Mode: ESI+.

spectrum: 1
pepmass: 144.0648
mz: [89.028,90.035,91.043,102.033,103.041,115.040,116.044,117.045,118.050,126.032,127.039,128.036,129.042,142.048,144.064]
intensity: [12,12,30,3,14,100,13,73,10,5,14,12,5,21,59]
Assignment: Losses from the precursor: NH3 to 127.039. RT = 214 s

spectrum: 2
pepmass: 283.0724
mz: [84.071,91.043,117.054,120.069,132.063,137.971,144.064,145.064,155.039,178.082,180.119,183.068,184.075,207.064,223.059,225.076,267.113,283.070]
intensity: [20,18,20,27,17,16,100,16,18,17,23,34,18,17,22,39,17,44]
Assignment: Low-mass fragments fit 117.054 C5H9O3+. RT = 214 s

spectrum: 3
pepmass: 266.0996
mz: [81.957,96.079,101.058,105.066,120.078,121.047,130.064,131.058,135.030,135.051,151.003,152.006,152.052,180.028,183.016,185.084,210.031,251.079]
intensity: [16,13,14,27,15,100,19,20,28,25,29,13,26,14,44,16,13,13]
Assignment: No annotation. RT = 225 s

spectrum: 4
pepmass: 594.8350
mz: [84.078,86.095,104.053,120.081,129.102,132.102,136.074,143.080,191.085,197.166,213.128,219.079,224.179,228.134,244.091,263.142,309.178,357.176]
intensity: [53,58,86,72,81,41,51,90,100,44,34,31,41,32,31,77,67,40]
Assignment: Low-mass fragments fit 120.081 C8H10N+. Commonly read as 120.081 (phenylalanine immonium), though other structures fit. RT = 227 s

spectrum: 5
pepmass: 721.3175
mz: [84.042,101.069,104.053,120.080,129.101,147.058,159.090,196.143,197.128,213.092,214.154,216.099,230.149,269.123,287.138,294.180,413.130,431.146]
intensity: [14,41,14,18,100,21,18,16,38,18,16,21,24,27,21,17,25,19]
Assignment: No confident match or formula. RT = 231 s

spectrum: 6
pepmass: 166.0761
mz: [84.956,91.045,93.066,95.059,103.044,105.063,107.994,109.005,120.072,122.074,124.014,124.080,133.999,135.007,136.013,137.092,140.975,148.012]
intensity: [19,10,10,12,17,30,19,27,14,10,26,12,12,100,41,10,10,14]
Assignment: Losses from the precursor: C2H5NO2 to 91.045. RT = 238 s

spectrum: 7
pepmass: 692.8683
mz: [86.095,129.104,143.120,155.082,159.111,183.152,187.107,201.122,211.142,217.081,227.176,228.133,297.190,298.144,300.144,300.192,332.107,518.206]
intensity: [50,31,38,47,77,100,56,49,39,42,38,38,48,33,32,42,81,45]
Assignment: No confident match or formula. RT = 241 s

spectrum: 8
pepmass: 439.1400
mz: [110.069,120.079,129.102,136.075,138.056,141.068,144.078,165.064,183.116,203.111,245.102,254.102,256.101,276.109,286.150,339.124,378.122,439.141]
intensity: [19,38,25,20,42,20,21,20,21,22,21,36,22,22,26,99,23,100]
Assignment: Low-mass fragments fit 138.056 C7H8NO2+. RT = 241 s

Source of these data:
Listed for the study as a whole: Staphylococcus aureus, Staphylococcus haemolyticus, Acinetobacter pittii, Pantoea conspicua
Acquired on: maXis
Material: bacterial isolate extract
Extract: 50% methanol
Method: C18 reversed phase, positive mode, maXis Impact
Project: Metabolome vs Metagenome Project
